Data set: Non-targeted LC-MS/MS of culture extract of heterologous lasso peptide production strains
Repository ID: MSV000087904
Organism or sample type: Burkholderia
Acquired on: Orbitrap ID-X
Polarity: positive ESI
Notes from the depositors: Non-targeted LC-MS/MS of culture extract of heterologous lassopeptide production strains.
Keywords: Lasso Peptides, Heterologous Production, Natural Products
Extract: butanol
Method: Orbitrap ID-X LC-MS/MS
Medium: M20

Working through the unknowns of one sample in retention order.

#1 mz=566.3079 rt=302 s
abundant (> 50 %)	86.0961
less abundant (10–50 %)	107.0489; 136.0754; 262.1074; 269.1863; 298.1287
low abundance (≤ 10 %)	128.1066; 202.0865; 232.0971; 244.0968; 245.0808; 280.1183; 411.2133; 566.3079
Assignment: Ion formula probably C28H44N3O9+. (p = 0.61).
Annotated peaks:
  566.3079: C28H44N3O9+ precursor
  411.2133: C20H31N2O7+
  298.1287: C14H20NO6+
  280.1183: C14H18NO5+
  269.1863: C14H25N2O3+
  262.1074: C14H16NO4+
  244.0968: C14H14NO3+
  232.0971: C13H14NO3+
  136.0754: C8H10NO+
  128.1066: C7H14NO+
  107.0489: C7H7O+
  86.0961: C5H12N+

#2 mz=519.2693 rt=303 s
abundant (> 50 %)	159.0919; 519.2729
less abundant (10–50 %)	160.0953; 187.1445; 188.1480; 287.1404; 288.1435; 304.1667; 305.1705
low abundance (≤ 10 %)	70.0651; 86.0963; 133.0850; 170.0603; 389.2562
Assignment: By mass alone: 159.0919 C10H11N2+, 86.0963 C5H12N+, 70.0651 C4H8N+. Possible markers: 159.0919 (tryptophan immonium), 86.0963 (leucine or isoleucine immonium). No formula scored well. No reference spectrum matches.

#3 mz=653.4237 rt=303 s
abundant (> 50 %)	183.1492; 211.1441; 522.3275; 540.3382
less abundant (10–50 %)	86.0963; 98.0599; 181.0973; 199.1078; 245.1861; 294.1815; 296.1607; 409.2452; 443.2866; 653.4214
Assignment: Tentatively CCC(C)C(N)C(=O)N1CCCC1C(=O)NC(C(=O)N1CCCC1C(=O)NC(C(=O)NC(CC(C)C)C(=O)O)C(C)CC)C(C)O or a related isomer (C32H56N6O8, [M+H]+). Likely class: Polypeptides. (p = 0.51).
Annotated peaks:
  653.4214: C32H57N6O8+ precursor
  540.3382: C26H46N5O7+
  522.3275: C26H44N5O6+
  443.2866: C21H39N4O6+
  409.2452: C20H33N4O5+
  296.1607: C14H22N3O4+
  294.1815: C15H24N3O3+
  245.1861: C12H25N2O3+
  211.1441: C11H19N2O2+
  199.1078: C9H15N2O3+
  183.1492: C10H19N2O+
  181.0973: C9H13N2O2+
  98.0599: C5H8NO+
  86.0963: C5H12N+

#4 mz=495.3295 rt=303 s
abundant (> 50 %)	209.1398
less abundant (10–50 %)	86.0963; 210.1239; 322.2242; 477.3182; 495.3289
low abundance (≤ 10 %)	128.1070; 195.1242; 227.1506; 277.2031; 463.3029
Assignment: Ion formula probably C24H43N6O5+. (p = 0.76).
Annotated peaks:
  495.3289: C24H43N6O5+ precursor
  477.3182: C24H41N6O4+ (loss of H2O)
  322.2242: C16H28N5O2+
  277.2031: C15H25N4O+
  210.1239: C10H16N3O2+
  209.1398: C10H17N4O+
  195.1242: C9H15N4O+
  86.0963: C5H12N+

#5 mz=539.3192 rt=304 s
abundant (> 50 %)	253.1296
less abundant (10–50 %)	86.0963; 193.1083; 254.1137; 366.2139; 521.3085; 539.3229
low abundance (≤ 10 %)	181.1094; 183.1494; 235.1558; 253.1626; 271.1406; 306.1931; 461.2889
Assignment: Precursor loses H2O to 521.3085. By mass alone: 86.0963 C5H12N+. Possible markers: 86.0963 (leucine or isoleucine immonium). No formula scored well. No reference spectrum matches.

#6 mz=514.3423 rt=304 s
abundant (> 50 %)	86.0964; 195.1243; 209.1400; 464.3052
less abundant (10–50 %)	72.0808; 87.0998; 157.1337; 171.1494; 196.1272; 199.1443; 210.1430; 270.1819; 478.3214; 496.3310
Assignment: Precursor loses H2O to 496.3310, 2 H2O to 478.3214. By mass alone: 171.1494 C9H19N2O+, 157.1337 C8H17N2O+, 86.0964 C5H12N+, 72.0808 C4H10N+. Possible markers: 86.0964 (leucine or isoleucine immonium). No formula scored well. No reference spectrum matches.

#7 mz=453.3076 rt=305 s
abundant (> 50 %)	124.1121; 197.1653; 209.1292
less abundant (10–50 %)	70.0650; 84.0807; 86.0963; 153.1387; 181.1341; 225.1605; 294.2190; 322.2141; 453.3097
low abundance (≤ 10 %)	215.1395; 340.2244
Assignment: C23H41N4O5+; most likely C23H40N4O5 as [M+H]+. No structure assigned. Likely class: Carboxylic acids and derivatives. (p = 0.86).
Annotated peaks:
  453.3097: C23H41N4O5+ precursor
  294.2190: C18H30O3+•
  225.1605: C12H21N2O2+
  215.1395: C10H19N2O3+
  209.1292: C11H17N2O2+
  197.1653: C11H21N2O+
  181.1341: C10H17N2O+
  153.1387: C9H17N2+
  124.1121: C8H14N+
  86.0963: C5H12N+
  84.0807: C5H10N+
  70.0650: C4H8N+

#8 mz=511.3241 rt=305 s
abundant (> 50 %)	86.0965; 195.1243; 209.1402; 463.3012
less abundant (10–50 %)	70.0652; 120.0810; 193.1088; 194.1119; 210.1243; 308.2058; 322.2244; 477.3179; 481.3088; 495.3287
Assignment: Ion formula probably C24H43N6O6+. A better scan would help confirm this. (p = 0.77).
Annotated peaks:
  463.3012: C23H39N6O4+ (loss of CH4O2)
  322.2244: C16H28N5O2+
  308.2058: C14H30NO6+
  210.1243: C10H16N3O2+
  209.1402: C10H17N4O+
  195.1243: C9H15N4O+
  193.1088: C9H13N4O+
  120.0810: C8H10N+
  86.0965: C5H12N+
  70.0652: C4H8N+

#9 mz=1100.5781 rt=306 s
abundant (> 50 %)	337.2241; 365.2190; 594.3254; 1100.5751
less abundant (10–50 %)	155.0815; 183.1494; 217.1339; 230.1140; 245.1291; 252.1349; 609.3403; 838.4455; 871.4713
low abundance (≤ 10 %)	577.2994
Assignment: Ion formula C55H78N11O13+; adduct and structure open. Likely class: Carboxylic acids and derivatives. (p = 0.98).
Annotated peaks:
  1100.5751: C55H78N11O13+ precursor
  337.2241: C17H29N4O3+
  252.1349: C12H18N3O3+
  245.1291: C14H17N2O2+
  217.1339: C13H17N2O+
  183.1494: C10H19N2O+
  155.0815: C7H11N2O2+

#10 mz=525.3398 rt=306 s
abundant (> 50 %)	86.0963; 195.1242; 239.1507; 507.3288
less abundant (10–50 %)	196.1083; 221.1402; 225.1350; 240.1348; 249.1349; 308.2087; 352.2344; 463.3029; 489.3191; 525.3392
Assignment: Ion formula probably C25H45N6O6+. (p = 0.65).
Annotated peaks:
  525.3392: C25H45N6O6+ precursor
  507.3288: C25H43N6O5+ (loss of H2O)
  489.3191: C25H41N6O4+ (loss of 2 H2O)
  463.3029: C23H39N6O4+ (loss of C2H6O2)
  352.2344: C17H30N5O3+
  308.2087: C15H26N5O2+
  249.1349: C12H17N4O2+
  240.1348: C11H18N3O3+
  239.1507: C11H19N4O2+
  225.1350: C10H17N4O2+
  196.1083: C9H14N3O2+
  195.1242: C9H15N4O+
  86.0963: C5H12N+

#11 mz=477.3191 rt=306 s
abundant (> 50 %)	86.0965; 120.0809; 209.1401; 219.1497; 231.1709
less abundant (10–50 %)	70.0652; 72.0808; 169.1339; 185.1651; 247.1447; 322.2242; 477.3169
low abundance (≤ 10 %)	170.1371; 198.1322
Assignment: Ion formula probably C24H41N6O4+. Likely class: Carboxylic acids and derivatives. (p = 0.63).
Annotated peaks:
  477.3169: C24H41N6O4+ precursor
  322.2242: C16H28N5O2+
  247.1447: C14H19N2O2+
  231.1709: C11H23N2O3+
  219.1497: C13H19N2O+
  209.1401: C10H17N4O+
  185.1651: C10H21N2O+
  169.1339: C9H17N2O+
  120.0809: C8H10N+
  86.0965: C5H12N+
  72.0808: C4H10N+
  70.0652: C4H8N+

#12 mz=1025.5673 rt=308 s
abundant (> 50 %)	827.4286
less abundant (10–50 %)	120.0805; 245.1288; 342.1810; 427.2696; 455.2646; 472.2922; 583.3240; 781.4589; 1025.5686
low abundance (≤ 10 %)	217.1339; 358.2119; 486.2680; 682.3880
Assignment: Ion formula probably C50H77N10O13+. (p = 0.55).
Annotated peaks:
  1025.5686: C50H77N10O13+ precursor
  358.2119: C20H28N3O3+
  342.1810: C19H24N3O3+
  245.1288: C14H17N2O2+
  217.1339: C13H17N2O+
  120.0805: C8H10N+

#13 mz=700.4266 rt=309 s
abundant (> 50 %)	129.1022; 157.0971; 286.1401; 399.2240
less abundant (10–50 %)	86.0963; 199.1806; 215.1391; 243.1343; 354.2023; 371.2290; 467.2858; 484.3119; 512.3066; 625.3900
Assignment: By mass alone: 157.0971 C7H13N2O2+, 129.1022 C6H13N2O+, 86.0963 C5H12N+. Possible markers: 86.0963 (leucine or isoleucine immonium). No formula scored well. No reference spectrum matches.

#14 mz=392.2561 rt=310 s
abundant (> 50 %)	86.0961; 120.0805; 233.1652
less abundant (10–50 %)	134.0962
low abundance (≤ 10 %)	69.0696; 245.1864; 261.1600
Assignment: Tentatively Phe-Leu-Ile, CCC(C)C(NC(=O)C(CC(C)C)NC(=O)C(N)Cc1ccccc1)C(=O)O or a related isomer (C21H33N3O4, [M+H]+). Likely class: Polypeptides. (p = 0.52).
Annotated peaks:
  261.1600: C15H21N2O2+
  233.1652: C14H21N2O+
  134.0962: C9H12N+
  120.0805: C8H10N+
  86.0961: C5H12N+
  69.0696: C5H9+

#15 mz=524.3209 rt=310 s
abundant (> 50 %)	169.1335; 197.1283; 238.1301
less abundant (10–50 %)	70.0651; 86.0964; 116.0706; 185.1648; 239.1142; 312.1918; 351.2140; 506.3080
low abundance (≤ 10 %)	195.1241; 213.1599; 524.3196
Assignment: Ion formula probably C24H42N7O6+. (p = 0.65).
Annotated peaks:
  524.3196: C24H42N7O6+ precursor
  506.3080: C24H40N7O5+ (loss of H2O)
  351.2140: C16H27N6O3+
  312.1918: C15H26N3O4+
  239.1142: C10H15N4O3+
  238.1301: C10H16N5O2+
  213.1599: C11H21N2O2+
  197.1283: C10H17N2O2+
  195.1241: C9H15N4O+
  185.1648: C10H21N2O+
  169.1335: C9H17N2O+
  116.0706: C5H10NO2+
  86.0964: C5H12N+
  70.0651: C4H8N+

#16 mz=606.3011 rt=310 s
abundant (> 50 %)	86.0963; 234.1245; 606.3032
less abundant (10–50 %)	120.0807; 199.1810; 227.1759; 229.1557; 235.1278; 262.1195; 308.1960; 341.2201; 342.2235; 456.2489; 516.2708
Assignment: By mass alone: 120.0807 C8H10N+, 86.0963 C5H12N+. Possible markers: 120.0807 (phenylalanine immonium), 86.0963 (leucine or isoleucine immonium). No formula scored well. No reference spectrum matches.

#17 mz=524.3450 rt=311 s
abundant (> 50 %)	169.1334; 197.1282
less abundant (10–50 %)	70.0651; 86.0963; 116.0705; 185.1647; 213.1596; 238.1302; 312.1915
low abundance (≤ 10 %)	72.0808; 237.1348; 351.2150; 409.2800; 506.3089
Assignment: Tentatively CC(C)CC(NC(=O)C(N)C(C)C)C(=O)N1CCCC1C(=O)NC(C(=O)N1CCCC1C(=O)O)C(C)C or a related isomer (C26H45N5O6, [M+H]+). Likely class: Polypeptides. (p = 0.53).
Structure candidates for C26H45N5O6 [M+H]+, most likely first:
  CC(C)CC(NC(=O)C(N)C(C)C)C(=O)N1CCCC1C(=O)NC(C(=O)N1CCCC1C(=O)O)C(C)C, p=0.36
  CCC(C)C(NC(=O)C(N)C(C)C)C(=O)N1CCCC1C(=O)NC(C(=O)N1CCCC1C(=O)O)C(C)C (in silico), p=0.03
  other, p=0.61
Annotated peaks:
  409.2800: C21H37N4O4+
  312.1915: C15H26N3O4+
  238.1302: C10H16N5O2+
  237.1348: C11H17N4O2+
  213.1596: C11H21N2O2+
  197.1282: C10H17N2O2+
  185.1647: C10H21N2O+
  169.1334: C9H17N2O+
  116.0705: C5H10NO2+
  86.0963: C5H12N+
  72.0808: C4H10N+
  70.0651: C4H8N+

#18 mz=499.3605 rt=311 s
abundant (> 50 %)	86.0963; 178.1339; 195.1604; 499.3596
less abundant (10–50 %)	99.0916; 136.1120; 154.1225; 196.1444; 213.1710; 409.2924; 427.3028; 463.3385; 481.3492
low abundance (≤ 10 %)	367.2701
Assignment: C24H47N6O5+; most likely C24H46N6O5 as [M+H]+. No structure assigned. (p = 0.77).
Annotated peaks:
  499.3596: C24H47N6O5+ precursor
  481.3492: C24H45N6O4+ (loss of H2O)
  463.3385: C24H43N6O3+ (loss of 2 H2O)
  427.3028: C20H39N6O4+ (loss of C4H8O)
  409.2924: C20H37N6O3+ (loss of C4H10O2)
  367.2701: C19H35N4O3+
  213.1710: C10H21N4O+
  196.1444: C10H18N3O+
  195.1604: C10H19N4+
  178.1339: C10H16N3+
  154.1225: C9H16NO+
  136.1120: C9H14N+
  99.0916: C5H11N2+
  86.0963: C5H12N+

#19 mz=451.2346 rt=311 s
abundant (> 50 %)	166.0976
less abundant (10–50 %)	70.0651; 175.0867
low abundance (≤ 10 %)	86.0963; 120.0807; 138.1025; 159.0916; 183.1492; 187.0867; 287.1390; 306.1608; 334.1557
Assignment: Ion formula probably C25H31N4O4+. (p = 0.54).
Structure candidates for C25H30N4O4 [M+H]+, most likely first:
  CC(C)C(NC(=O)C(Cc1c[nH]c2ccccc12)NC(=O)C(N)Cc1ccccc1)C(=O)O, p=0.05
  N#CCCN(C(=O)C(Cc1cccc2ccccc12)OC(=O)N1CCOCC1)C1CCNC1, p=0.04
  N#CCCN(C(=O)C(Cc1ccc2ccccc2c1)OC(=O)N1CCOCC1)C1CCNC1, p=0.04
  other, p=0.87
Annotated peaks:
  306.1608: C19H20N3O+
  175.0867: C10H11N2O+
  166.0976: C8H12N3O+
  159.0916: C10H11N2+
  138.1025: C7H12N3+
  120.0807: C8H10N+
  86.0963: C5H12N+
  70.0651: C4H8N+

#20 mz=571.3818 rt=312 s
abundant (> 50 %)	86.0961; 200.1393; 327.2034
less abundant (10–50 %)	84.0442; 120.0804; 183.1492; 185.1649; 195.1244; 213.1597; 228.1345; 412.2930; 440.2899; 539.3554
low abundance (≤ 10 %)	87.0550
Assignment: C27H51N6O7+; most likely C27H50N6O7 as [M+H]+. No structure assigned. (p = 0.79).
Annotated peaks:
  539.3554: C26H47N6O6+ (loss of CH4O)
  440.2899: C26H38N3O3+
  412.2930: C20H38N5O4+
  327.2034: C15H27N4O4+
  228.1345: C10H18N3O3+
  213.1597: C11H21N2O2+
  200.1393: C9H18N3O2+
  195.1244: C9H15N4O+
  185.1649: C10H21N2O+
  183.1492: C10H19N2O+
  120.0804: C8H10N+
  87.0550: C3H7N2O+
  86.0961: C5H12N+
  84.0442: C4H6NO+

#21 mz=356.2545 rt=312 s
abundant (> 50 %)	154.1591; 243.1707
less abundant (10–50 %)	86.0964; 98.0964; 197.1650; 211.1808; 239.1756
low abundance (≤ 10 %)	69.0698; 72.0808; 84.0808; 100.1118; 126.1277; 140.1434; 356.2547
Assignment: C18H34N3O4+; most likely C18H33N3O4 as [M+H]+. No structure assigned. Likely class: Carboxylic acids and derivatives. (p = 0.80).
Annotated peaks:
  356.2547: C18H34N3O4+ precursor
  243.1707: C12H23N2O3+
  239.1756: C13H23N2O2+
  211.1808: C12H23N2O+
  197.1650: C11H21N2O+
  154.1591: C10H20N+
  140.1434: C9H18N+
  126.1277: C8H16N+
  98.0964: C6H12N+
  86.0964: C5H12N+
  72.0808: C4H10N+
  69.0698: C5H9+

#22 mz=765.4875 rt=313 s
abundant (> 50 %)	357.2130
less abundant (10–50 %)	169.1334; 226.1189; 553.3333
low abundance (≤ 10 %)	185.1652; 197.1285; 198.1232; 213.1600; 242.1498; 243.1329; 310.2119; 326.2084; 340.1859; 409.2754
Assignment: C37H65N8O9+; most likely C37H64N8O9 as [M+H]+. No structure assigned. (p = 0.78).
Annotated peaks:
  553.3333: C26H45N6O7+
  340.1859: C16H26N3O5+
  310.2119: C16H28N3O3+
  242.1498: C11H20N3O3+
  226.1189: C10H16N3O3+
  213.1600: C11H21N2O2+
  198.1232: C9H16N3O2+
  197.1285: C10H17N2O2+
  185.1652: C10H21N2O+
  169.1334: C9H17N2O+

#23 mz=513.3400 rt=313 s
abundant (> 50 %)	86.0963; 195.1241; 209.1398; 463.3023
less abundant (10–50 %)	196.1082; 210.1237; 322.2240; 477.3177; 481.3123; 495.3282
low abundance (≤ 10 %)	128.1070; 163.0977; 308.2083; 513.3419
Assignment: Ion formula probably C24H45N6O6+. Another ion of the same compound would help confirm this. (p = 0.72).
Annotated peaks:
  513.3419: C24H45N6O6+ precursor
  495.3282: C24H43N6O5+ (loss of H2O)
  481.3123: C23H41N6O5+ (loss of CH4O)
  477.3177: C24H41N6O4+ (loss of 2 H2O)
  463.3023: C23H39N6O4+ (loss of CH6O2)
  322.2240: C16H28N5O2+
  308.2083: C15H26N5O2+
  210.1237: C10H16N3O2+
  209.1398: C10H17N4O+
  196.1082: C9H14N3O2+
  195.1241: C9H15N4O+
  163.0977: C8H11N4+
  128.1070: C7H14NO+
  86.0963: C5H12N+

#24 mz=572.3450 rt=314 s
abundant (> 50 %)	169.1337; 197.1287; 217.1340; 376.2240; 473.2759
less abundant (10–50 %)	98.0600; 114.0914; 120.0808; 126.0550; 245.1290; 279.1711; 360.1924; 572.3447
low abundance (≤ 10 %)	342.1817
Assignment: Tentatively CC(C)CC(NC(=O)C(Cc1ccccc1)NC(=O)C1CCCN1C(=O)C1CCCN1C(=O)C(N)C(C)C)C(=O)O or a related isomer (C30H45N5O6, [M+H]+). Likely class: Polypeptides. (p = 0.57).
Structure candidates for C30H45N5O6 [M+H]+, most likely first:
  CC(C)CC(NC(=O)C(Cc1ccccc1)NC(=O)C1CCCN1C(=O)C1CCCN1C(=O)C(N)C(C)C)C(=O)O, p=0.57
  CCC(C)C(NC(=O)C(Cc1ccccc1)NC(=O)C1CCCN1C(=O)C1CCCN1C(=O)C(N)C(C)C)C(=O)O (in silico), p=0.05
  other, p=0.38
Annotated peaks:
  572.3447: C30H46N5O6+ precursor
  473.2759: C25H37N4O5+ (loss of C5H9NO)
  376.2240: C20H30N3O4+
  360.1924: C19H26N3O4+
  342.1817: C19H24N3O3+
  279.1711: C15H23N2O3+
  245.1290: C14H17N2O2+
  217.1340: C13H17N2O+
  197.1287: C10H17N2O2+
  169.1337: C9H17N2O+
  126.0550: C6H8NO2+
  120.0808: C8H10N+
  114.0914: C6H12NO+
  98.0600: C5H8NO+

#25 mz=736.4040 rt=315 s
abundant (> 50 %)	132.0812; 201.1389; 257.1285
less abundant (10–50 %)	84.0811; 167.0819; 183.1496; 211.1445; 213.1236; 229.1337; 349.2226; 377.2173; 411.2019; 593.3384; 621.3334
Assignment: Ion formula probably C38H54N7O8+. (p = 0.58).
Annotated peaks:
  621.3334: C37H43N5O4+•
  593.3384: C36H43N5O3+•
  257.1285: C15H17N2O2+
  229.1337: C14H17N2O+
  213.1236: C10H17N2O3+
  211.1445: C11H19N2O2+
  201.1389: C13H17N2+
  183.1496: C10H19N2O+
  167.0819: C8H11N2O2+
  132.0812: C9H10N+
  84.0811: C5H10N+

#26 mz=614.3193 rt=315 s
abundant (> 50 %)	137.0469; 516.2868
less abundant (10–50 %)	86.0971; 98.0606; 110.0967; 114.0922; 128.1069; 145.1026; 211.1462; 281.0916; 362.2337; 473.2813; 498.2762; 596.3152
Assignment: By mass alone: 128.1069 C7H14NO+, 110.0967 C7H12N+, 98.0606 C5H8NO+, 86.0971 C5H12N+. Possible markers: 86.0971 (leucine or isoleucine immonium). No formula scored well. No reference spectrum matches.

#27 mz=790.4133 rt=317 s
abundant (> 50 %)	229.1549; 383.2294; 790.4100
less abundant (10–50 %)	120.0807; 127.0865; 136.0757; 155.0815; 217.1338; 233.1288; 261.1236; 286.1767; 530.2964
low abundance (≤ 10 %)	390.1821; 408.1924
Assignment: [M+H]+ of C41H55N7O9; probably CCC(C)C(NC(=O)C1CCCN1C(=O)CNC(=O)C1CCCN1C(=O)C(Cc1ccccc1)NC(=O)C1CCCN1C(=O)C(N)Cc1ccc(O)cc1)C(=O)O or a near isomer. (p = 0.72).
Structure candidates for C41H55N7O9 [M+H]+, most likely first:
  CCC(C)C(NC(=O)C1CCCN1C(=O)CNC(=O)C1CCCN1C(=O)C(Cc1ccccc1)NC(=O)C1CCCN1C(=O)C(N)Cc1ccc(O)cc1)C(=O)O, p=0.72
  other, p=0.28
Annotated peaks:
  790.4100: C41H56N7O9+ precursor
  530.2964: C27H40N5O6+
  390.1821: C23H24N3O3+
  383.2294: C18H31N4O5+
  261.1236: C14H17N2O3+
  233.1288: C13H17N2O2+
  229.1549: C11H21N2O3+
  217.1338: C13H17N2O+
  155.0815: C7H11N2O2+
  136.0757: C8H10NO+
  127.0865: C6H11N2O+
  120.0807: C8H10N+

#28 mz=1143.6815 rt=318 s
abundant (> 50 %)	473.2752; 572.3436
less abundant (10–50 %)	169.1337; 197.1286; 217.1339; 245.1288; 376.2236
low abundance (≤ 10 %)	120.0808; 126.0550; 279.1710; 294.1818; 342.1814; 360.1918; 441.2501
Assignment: Ion formula C60H91N10O12+; adduct and structure open. Likely class: Polypeptides. (p = 0.95).
Annotated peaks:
  279.1710: C15H23N2O3+
  245.1288: C14H17N2O2+
  217.1339: C13H17N2O+
  197.1286: C10H17N2O2+
  169.1337: C9H17N2O+
  120.0808: C8H10N+

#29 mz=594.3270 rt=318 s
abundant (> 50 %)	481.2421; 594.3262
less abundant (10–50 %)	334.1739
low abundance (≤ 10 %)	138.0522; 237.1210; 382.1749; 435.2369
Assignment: Tentatively CC(C)CC(NC(=O)C(Cc1ccccc1)NC(=O)C1CCCN1C(=O)C1CCCN1C(=O)C(N)C(C)C)C(=O)O or a related isomer (C30H45N5O6, [M+Na]+). Likely class: Polypeptides. (p = 0.52).
Structure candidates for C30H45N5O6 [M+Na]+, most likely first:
  CC(C)CC(NC(=O)C(Cc1ccccc1)NC(=O)C1CCCN1C(=O)C1CCCN1C(=O)C(N)C(C)C)C(=O)O, p=0.37
  CCC(C)C(NC(=O)C(Cc1ccccc1)NC(=O)C1CCCN1C(=O)C1CCCN1C(=O)C(N)C(C)C)C(=O)O (in silico), p=0.07
  other, p=0.56
Annotated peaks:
  594.3262: C30H45N5NaO6+ precursor
  481.2421: C24H34N4NaO5+
  435.2369: C23H32N4NaO3+
  334.1739: C15H25N3NaO4+
  237.1210: C10H18N2NaO3+
